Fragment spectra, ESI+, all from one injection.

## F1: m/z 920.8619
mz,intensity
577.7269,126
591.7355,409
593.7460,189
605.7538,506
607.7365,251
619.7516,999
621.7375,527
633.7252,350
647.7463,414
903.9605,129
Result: Best ion formula, uncertain: C58H114NO6+. Elutes at 4371 s.

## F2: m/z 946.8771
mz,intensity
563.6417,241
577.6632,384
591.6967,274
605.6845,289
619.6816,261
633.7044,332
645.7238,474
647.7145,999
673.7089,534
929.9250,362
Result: Best ion formula, uncertain: C60H116NO6+. Elutes at 4375 s.

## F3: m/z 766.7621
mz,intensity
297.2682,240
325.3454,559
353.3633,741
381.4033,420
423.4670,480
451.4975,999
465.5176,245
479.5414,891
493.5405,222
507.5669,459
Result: Best ion formula, uncertain: C49H100NO4+. Elutes at 4375 s.

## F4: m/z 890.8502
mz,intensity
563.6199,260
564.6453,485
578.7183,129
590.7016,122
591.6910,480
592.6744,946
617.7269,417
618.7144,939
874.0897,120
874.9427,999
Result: Best ion formula, uncertain: C57H112NO5+. A better scan would help confirm this. Elutes at 4377 s.

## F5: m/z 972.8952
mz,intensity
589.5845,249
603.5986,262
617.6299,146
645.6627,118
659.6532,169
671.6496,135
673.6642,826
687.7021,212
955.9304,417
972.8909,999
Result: The ion is C62H118NO6+. A better scan would help confirm this. Elutes at 4378 s.

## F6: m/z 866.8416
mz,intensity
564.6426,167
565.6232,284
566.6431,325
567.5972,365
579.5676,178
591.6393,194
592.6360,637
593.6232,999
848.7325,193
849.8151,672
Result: Best ion formula, uncertain: C55H110NO5+. The selected precursor is its M+2 isotope peak. Elutes at 4379 s.

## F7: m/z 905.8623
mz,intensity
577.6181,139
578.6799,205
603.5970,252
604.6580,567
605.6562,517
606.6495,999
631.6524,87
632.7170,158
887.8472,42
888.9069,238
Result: Best ion formula, uncertain: C57H113N2O5+. A better scan would help confirm this. Elutes at 4381 s.

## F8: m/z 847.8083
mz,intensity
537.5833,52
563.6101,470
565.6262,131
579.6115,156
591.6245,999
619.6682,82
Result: Best ion formula, uncertain: C55H107O5+. A better scan would help confirm this. Elutes at 4381 s.

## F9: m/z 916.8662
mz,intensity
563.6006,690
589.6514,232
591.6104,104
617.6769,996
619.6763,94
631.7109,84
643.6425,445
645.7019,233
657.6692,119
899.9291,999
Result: Best ion formula, uncertain: C59H114NO5+. Elutes at 4384 s.

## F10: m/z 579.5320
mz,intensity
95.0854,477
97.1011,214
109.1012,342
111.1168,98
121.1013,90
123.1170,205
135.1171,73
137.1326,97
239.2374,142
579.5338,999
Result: Best ion formula, uncertain: C37H71O4+. Elutes at 4386 s.
Peak assignments: 579.5338 precursor; 239.2374 C16H31O+; 137.1326 C10H17+; 135.1171 C10H15+; 123.1170 C9H15+; 121.1013 C9H13+; 111.1168 C8H15+; 109.1012 C8H13+; 97.1011 C7H13+; 95.0854 C7H11+

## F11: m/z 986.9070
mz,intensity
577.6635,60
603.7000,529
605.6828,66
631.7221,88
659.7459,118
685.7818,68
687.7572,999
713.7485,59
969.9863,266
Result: The ion is C63H120NO6+. A better scan would help confirm this. Elutes at 4387 s.

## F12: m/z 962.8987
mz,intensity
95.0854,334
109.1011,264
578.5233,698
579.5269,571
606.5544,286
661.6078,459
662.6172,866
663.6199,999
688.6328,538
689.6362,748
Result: Best ion formula, uncertain: C61H118NO6+. The selected precursor is its M+2 isotope peak. Elutes at 4388 s.

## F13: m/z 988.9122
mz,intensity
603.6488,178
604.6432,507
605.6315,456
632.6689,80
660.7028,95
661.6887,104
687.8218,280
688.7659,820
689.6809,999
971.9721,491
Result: Best ion formula, uncertain: C63H120NO6+. The selected precursor is its M+2 isotope peak. Elutes at 4389 s.

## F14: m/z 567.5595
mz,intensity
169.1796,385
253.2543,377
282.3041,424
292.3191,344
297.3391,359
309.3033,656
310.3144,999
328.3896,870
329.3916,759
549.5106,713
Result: Best ion formula, uncertain: C39H71N2+. A better scan would help confirm this. Elutes at 4389 s.

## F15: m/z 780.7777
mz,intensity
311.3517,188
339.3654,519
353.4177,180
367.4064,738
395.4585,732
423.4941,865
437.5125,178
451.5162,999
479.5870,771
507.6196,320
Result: Best ion formula, uncertain: C50H102NO4+. A better scan would help confirm this. Elutes at 4392 s.

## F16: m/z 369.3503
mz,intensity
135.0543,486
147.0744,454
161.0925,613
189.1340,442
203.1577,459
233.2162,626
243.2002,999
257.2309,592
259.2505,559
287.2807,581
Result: The ion is C27H45+. A better scan would help confirm this. Much of the strong signal is not assigned to this ion. Elutes at 4396 s.

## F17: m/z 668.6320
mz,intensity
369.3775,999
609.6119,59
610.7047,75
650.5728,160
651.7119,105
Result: The ion is C45H82NO2+. A better scan would help confirm this. Much of the strong signal is not assigned to this ion. Elutes at 4396 s.

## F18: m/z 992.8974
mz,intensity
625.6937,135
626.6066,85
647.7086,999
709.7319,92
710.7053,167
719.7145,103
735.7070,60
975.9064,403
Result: Best ion formula, uncertain: C65H118NO5+. Elutes at 4397 s.
Peak assignments: 710.7053 C45H92NO4+; 647.7086 C45H91O+; 626.6066 C39H80NO4+

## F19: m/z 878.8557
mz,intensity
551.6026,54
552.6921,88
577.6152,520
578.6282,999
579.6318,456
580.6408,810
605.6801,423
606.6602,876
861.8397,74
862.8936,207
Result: Best ion formula, uncertain: C56H112NO5+. A better scan would help confirm this. Elutes at 4398 s.

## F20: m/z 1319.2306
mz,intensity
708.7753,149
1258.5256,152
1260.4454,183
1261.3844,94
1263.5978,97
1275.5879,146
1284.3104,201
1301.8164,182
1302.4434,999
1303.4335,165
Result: Best ion formula, uncertain: C90H160NO4+. This ion alone may not settle the call. Much of the strong signal is not assigned to this ion. Elutes at 4399 s.

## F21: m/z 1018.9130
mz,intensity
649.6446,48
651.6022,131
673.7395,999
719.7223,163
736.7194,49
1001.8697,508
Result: Best ion formula, uncertain: C67H120NO5+. A better scan would help confirm this. Elutes at 4400 s.

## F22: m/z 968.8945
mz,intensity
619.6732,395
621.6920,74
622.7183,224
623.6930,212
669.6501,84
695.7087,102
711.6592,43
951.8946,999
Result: Best ion formula, uncertain: C63H118NO5+. A better scan would help confirm this. Elutes at 4402 s.

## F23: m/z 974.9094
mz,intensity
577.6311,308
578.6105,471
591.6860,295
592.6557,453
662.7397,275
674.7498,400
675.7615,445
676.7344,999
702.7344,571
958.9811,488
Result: Best ion formula, uncertain: C62H120NO6+. Elutes at 4403 s.

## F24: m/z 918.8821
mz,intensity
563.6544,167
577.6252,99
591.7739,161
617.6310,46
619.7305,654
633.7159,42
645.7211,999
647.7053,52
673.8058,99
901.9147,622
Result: Best ion formula, uncertain: C59H116NO5+. A better scan would help confirm this. Elutes at 4408 s.

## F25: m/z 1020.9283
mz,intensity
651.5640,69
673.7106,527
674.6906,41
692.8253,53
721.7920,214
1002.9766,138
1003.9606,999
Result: Best ion formula, uncertain: C67H122NO5+. A better scan would help confirm this. Elutes at 4411 s.

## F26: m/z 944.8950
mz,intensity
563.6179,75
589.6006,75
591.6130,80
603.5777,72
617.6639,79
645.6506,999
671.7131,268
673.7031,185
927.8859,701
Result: Best ion formula, uncertain: C61H118NO5+. A better scan would help confirm this. Elutes at 4412 s.

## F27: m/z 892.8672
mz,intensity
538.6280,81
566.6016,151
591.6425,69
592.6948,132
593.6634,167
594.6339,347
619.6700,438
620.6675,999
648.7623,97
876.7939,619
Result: Best ion formula, uncertain: C57H114NO5+. Elutes at 4414 s.

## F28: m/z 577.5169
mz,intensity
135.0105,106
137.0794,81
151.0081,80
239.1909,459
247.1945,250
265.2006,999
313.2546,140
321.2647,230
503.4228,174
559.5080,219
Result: Best ion formula, uncertain: C37H69O4+. A better scan would help confirm this. Elutes at 4417 s.

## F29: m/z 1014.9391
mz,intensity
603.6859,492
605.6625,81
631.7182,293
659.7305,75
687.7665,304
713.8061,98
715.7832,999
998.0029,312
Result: Best ion formula, uncertain: C65H124NO6+. A better scan would help confirm this. Elutes at 4419 s.

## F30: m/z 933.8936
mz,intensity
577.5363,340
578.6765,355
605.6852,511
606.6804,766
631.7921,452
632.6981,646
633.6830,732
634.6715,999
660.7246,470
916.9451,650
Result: Best ion formula, uncertain: C59H117N2O5+. A better scan would help confirm this. Elutes at 4420 s.

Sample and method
Organism or sample type: Homo sapiens
MS platform: LTQ Orbitrap Velos
Time: 3 hours
Treatment: MERS-CoV expressing RFP infection
Method: lipidomics, positive mode
Material: Calu-3 2B4 cells
Title: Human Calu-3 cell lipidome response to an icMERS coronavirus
